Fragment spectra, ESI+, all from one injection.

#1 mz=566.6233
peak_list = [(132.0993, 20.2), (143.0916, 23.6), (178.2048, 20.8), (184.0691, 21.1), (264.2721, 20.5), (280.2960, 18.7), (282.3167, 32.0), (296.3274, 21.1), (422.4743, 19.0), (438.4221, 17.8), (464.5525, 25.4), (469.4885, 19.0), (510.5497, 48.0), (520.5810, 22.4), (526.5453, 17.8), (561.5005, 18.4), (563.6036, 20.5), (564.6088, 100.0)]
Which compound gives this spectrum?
Ion formula probably C38H80NO+. Some main peaks are unassigned, so the spectrum may be mixed. It comes off at 777 s.

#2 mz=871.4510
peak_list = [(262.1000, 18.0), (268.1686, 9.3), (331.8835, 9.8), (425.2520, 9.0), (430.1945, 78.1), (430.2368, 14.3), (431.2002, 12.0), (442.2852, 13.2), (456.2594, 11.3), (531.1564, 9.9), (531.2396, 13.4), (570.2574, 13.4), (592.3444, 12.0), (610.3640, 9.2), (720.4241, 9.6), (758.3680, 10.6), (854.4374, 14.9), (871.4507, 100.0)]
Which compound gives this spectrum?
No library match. No confident formula. It comes off at 198 s.

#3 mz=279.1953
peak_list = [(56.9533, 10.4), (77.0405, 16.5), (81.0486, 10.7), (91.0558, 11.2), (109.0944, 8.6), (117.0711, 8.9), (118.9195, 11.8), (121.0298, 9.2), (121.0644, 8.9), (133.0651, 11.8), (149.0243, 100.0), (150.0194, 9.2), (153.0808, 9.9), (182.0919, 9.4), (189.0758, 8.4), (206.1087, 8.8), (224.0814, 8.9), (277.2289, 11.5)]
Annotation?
C17H27O3+; most likely C17H26O3 as [M+H]+. No structure assigned. It comes off at 402 s.

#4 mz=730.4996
peak_list = [(86.1039, 7.0), (97.1037, 6.7), (104.1084, 6.5), (111.1135, 8.7), (151.1170, 6.4), (161.1338, 6.4), (166.1297, 6.5), (184.0733, 100.0, "C5H15NO4P+"), (185.0747, 9.1), (277.2130, 27.5), (351.2520, 7.9, "C21H35O4+"), (575.5036, 8.3, "C37H67O4+"), (587.5431, 6.5), (589.4813, 29.1, "C37H65O5+"), (590.5568, 12.6), (591.5389, 10.8), (592.5418, 10.9), (667.4742, 6.8)]
Which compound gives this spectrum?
Ion formula probably C39H73NO9P+. Likely class: Glycerophospholipids. Confidence 0.74. It comes off at 606 s.

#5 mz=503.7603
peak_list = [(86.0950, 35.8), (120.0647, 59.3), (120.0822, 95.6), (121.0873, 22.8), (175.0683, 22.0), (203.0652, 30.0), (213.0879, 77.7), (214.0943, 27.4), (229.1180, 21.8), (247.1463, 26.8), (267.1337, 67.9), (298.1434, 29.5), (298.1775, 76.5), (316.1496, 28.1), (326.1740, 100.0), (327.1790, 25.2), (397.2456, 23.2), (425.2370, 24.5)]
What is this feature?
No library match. No confident formula. Small ions: 120.0647 C4H10NO3+. It comes off at 257 s.

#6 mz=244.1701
peak_list = [(105.0688, 7.9, "C8H9+"), (106.0778, 9.1), (107.0505, 7.6), (116.0474, 8.1), (116.0666, 8.0), (118.0648, 7.8, "C8H8N+"), (120.0431, 8.4, "C7H6NO+"), (130.0632, 14.7), (135.1299, 7.9), (158.0618, 21.9), (159.0688, 100.0, "C10H9NO+•"), (160.0739, 11.3), (167.0786, 8.3), (172.0764, 33.9, "C11H10NO+ (loss of C5H12)"), (173.0832, 16.7, "C11H11NO+•"), (185.0924, 8.5), (186.0850, 8.1), (244.1699, 50.7, "C16H22NO+ precursor")]
Annotation?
C16H22NO+; most likely C16H21NO as [M+H]+. No structure assigned. Likely class: Quinolines and derivatives. Confidence 0.81. It comes off at 305 s.
Possible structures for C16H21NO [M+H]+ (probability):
HHQ, CCCCCCCc1cc(=O)c2ccccc2[nH]1 0.10
2-(5-methylhexyl)-1H-quinolin-4-one, CC(C)CCCCc1cc(=O)c2ccccc2[nH]1 0.06
not listed 0.84

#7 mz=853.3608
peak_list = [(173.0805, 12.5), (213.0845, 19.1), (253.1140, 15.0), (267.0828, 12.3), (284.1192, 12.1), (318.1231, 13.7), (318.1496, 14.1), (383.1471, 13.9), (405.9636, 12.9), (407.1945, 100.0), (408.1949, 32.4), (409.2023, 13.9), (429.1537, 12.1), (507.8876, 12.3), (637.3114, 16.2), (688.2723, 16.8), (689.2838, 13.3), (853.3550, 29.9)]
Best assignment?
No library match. No confident formula. It comes off at 195 s.

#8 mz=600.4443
peak_list = [(109.1047, 8.0), (110.0724, 7.6), (124.0870, 7.4), (151.0750, 16.8, "C9H11O2+"), (161.0599, 8.4, "C10H9O2+"), (166.0954, 8.7), (179.0722, 22.5, "C13H9N+•"), (189.0537, 10.1, "C11H9O3+"), (197.0801, 14.1, "C10H13O4+"), (207.0652, 21.6, "C11H11O4+"), (225.0749, 100.0, "C11H13O5+"), (226.0794, 27.5), (260.1584, 16.3), (281.1416, 12.8, "C18H19NO2+•"), (282.1856, 7.0, "C19H24NO+"), (283.2753, 7.3), (325.1477, 7.1), (344.3308, 7.2, "C24H42N+")]
Best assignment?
Ion formula probably C33H62NO8+. A better scan would help confirm this. Confidence 0.77. It comes off at 624 s.

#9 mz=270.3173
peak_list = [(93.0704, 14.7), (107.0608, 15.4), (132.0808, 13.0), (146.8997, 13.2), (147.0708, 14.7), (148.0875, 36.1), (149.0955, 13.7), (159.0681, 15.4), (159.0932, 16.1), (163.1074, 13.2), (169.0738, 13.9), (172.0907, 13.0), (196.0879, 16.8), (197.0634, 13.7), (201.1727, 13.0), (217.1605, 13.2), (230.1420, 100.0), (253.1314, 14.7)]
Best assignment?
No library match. No confident formula. It comes off at 708 s.

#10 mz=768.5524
peak_list = [(81.0719, 16.7), (109.1007, 15.9, "C8H13+"), (184.0712, 32.6), (195.0040, 22.9, "C5H8O6P+"), (270.7701, 15.0), (321.2429, 21.8, "C20H33O3+"), (322.2514, 16.5), (337.2162, 15.0, "C23H29O2+"), (361.2802, 22.0), (415.2852, 18.1, "C26H39O4+"), (467.3794, 25.3), (468.3928, 15.2), (471.2388, 23.1, "C23H38NO7P+•"), (563.5654, 15.6), (625.5148, 18.1), (627.5306, 100.0, "C41H71O4+"), (628.5350, 41.2), (629.5478, 21.1, "C41H73O4+")]
Which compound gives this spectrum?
Ion formula probably C43H79NO8P+. Likely class: Glycerophospholipids. Confidence 0.86. It comes off at 477 s.

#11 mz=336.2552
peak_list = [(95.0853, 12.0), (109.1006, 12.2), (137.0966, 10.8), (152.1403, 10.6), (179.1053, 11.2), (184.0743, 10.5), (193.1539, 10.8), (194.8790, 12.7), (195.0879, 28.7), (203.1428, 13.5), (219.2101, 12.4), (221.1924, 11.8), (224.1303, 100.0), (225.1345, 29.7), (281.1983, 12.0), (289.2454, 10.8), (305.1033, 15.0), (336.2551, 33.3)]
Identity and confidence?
Ion formula probably C20H34NO3+. It comes off at 501 s.

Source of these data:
Organism: Pseudomonas aeruginosa
MS platform: maXis
Study design: Pseudomonas aeruginosa strains were grown as cultures with or without bicarbonate, and the agar medium was sampled at positions through its depth and width (3D sectioning) for metabolomics. The design compares several strains (PAO1, PA14, and two cystic fibrosis isolates) with and without bicarbonate, along with medium controls.
Data set: Bicarbonate and Pseudomonas 3D
Tags: 3D Microbial culture
